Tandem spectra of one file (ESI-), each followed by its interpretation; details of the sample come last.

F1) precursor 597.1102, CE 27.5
20-100%	109.030 [C6H5O2-]
5-20%	193.051 [C10H9O4-]
0-5%	93.034 108.022 110.033 118.999 147.045 149.061 161.024 [C9H5O3-] 177.055 179.035 191.035 237.041 281.030
Interpretation: Ion formula probably C25H25O17-.

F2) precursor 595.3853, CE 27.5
20-100%	229.181 [C13H25O3-] 243.197 [C14H27O3-] 595.386 [C33H55O9- (precursor)]
5-20%	116.929 167.145 [C11H19O-] 209.156 [C13H21O2-] 215.166 [C12H23O3-] 223.171 [C14H23O2-] 233.155 [C15H21O2-] 237.186 [C15H25O2-] 247.171 [C16H23O2-] 251.166 [C15H23O3-] 261.186 [C17H25O2-] 265.181 [C16H25O3-]
0-5%	59.014 [C2H3O2-] 78.959 181.160 [C12H21O-] 191.144 [C13H19O-] 195.175 [C13H23O-] 205.160 [C14H21O-] 241.182 [C14H25O3-] 279.196 295.158 309.170 323.185 351.180 369.191 383.207
Interpretation: Ion formula probably C33H55O9-.

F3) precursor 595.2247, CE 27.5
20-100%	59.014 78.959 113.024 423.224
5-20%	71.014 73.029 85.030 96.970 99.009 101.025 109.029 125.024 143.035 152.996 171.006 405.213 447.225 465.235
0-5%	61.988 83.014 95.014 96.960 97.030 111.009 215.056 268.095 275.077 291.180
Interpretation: Fragments with one fitting formula: 113.024 C5H5O3-, 101.025 C4H5O3-, 99.009 C4H3O3-, 85.030 C4H5O2-, 73.029 C3H5O2-, 71.014 C3H3O2-, 59.014 C2H3O2-. No formula scored well. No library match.

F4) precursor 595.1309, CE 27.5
20-100%	109.030 [C6H5O2-]
5-20%	161.025 [C9H5O3-] 177.056 [C10H9O3-] 193.051 [C10H9O4-]
0-5%	75.009 93.035 108.022 110.033 118.999 [C3H3O5-] 119.050 133.030 135.045 147.046 149.061 191.035 [C10H7O4-] 237.041 281.030
Interpretation: Ion formula probably C26H27O16-.

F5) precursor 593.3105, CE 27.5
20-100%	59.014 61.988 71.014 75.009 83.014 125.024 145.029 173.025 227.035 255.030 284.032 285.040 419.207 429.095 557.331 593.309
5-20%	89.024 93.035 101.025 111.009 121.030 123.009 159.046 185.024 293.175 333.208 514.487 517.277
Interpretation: Fragments with one fitting formula: 111.009 C5H3O3-, 101.025 C4H5O3-, 93.035 C6H5O-, 89.024 C3H5O3-, 83.014 C4H3O2-, 75.009 C2H3O3-, 71.014 C3H3O2-, 59.014 C2H3O2-. No formula scored well. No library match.

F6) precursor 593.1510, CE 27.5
20-100%	227.035 [C13H7O4-] 255.030 284.033 [C15H8O6-•] 285.040 593.151 [C27H29O15- (precursor)]
5-20%	229.050 [C13H9O4-] 256.035
0-5%	93.034 107.014 109.030 121.030 135.009 151.004 159.045 163.004 173.025 185.024 187.040 211.040 213.055 228.039 239.035 253.051 257.045 [C14H9O5-] 286.043 307.062 327.052 429.098
Interpretation: Tentatively kaempferol-3-O-rutinoside, CC1OC(OCC2OC(Oc3c(-c4ccc(O)cc4)oc4cc(O)cc(O)c4c3=O)C(O)C(O)C2O)C(O)C(O)C1O or a related isomer (C27H30O15, [M-H]-). Class: Flavonoids.
Candidates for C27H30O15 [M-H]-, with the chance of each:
  kaempferol-3-O-rutinoside, CC1OC(OCC2OC(Oc3c(-c4ccc(O)cc4)oc4cc(O)cc(O)c4c3=O)C(O)C(O)C2O)C(O)C(O)C1O 0.67
  Kaempferol-3-O-glucoside-3''-rhamnoside, CC1OC(OC2C(O)C(CO)OC(Oc3c(-c4ccc(O)cc4)oc4cc(O)cc(O)c4c3=O)C2O)C(O)C(O)C1O 0.03
  Kaempferol-7-O-neohesperidoside, CC1OC(OC2C(Oc3c(-c4ccc(O)cc4)oc4cc(O)cc(O)c4c3=O)OC(CO)C(O)C2O)C(O)C(O)C1O 0.03
  something else 0.27

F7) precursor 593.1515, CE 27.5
20-100%	227.035 [C13H7O4-] 255.030 284.033 [C15H8O6-•] 285.040 [C15H9O6-] 593.151 [C27H29O15- (precursor)]
5-20%	229.051 [C13H9O4-] 256.035 257.046 [C14H9O5-] 286.044
0-5%	93.035 107.014 135.009 151.004 159.045 163.004 169.066 171.046 185.061 187.040 189.056 199.040 211.040 213.056 228.038 239.035 241.051 327.048
Interpretation: Tentatively kaempferol-3-O-rutinoside, CC1OC(OCC2OC(Oc3c(-c4ccc(O)cc4)oc4cc(O)cc(O)c4c3=O)C(O)C(O)C2O)C(O)C(O)C1O or a related isomer (C27H30O15, [M-H]-). Class: Flavonoids.
Candidates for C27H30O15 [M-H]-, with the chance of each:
  kaempferol-3-O-rutinoside, CC1OC(OCC2OC(Oc3c(-c4ccc(O)cc4)oc4cc(O)cc(O)c4c3=O)C(O)C(O)C2O)C(O)C(O)C1O 0.67
  Kaempferol-3-O-glucoside-3''-rhamnoside, CC1OC(OC2C(O)C(CO)OC(Oc3c(-c4ccc(O)cc4)oc4cc(O)cc(O)c4c3=O)C2O)C(O)C(O)C1O 0.03
  Kaempferol-7-O-neohesperidoside, CC1OC(OC2C(Oc3c(-c4ccc(O)cc4)oc4cc(O)cc(O)c4c3=O)OC(CO)C(O)C2O)C(O)C(O)C1O 0.03
  something else 0.27

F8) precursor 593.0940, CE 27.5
20-100%	121.030 [C7H5O2-] 173.024 185.025 253.051 [C15H9O4-] 307.061 [C18H11O5-] 429.098 [C25H17O7-]
5-20%	75.009 [C2H3O3-] 109.030 [C6H5O2-] 145.030 [C9H5O2-] 159.046 [C10H7O2-] 161.024 [C9H5O3-] 174.032 175.040 [C10H7O3-] 203.035 [C11H7O4-] 225.056 [C14H9O3-] 243.066 [C14H11O4-] 254.058 255.066 [C15H11O4-] 261.040 [C13H9O6-] 279.067 [C17H11O4-] 281.081 283.025 293.045 294.054 [C17H10O5-•] 295.060 319.061 403.120 430.102
Interpretation: C29H21O14-; most likely C29H22O14 as [M-H]-. No structure assigned.

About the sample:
Species named by the depositors: Nephrolepis auriculata
MS platform: Q Exactive
Study: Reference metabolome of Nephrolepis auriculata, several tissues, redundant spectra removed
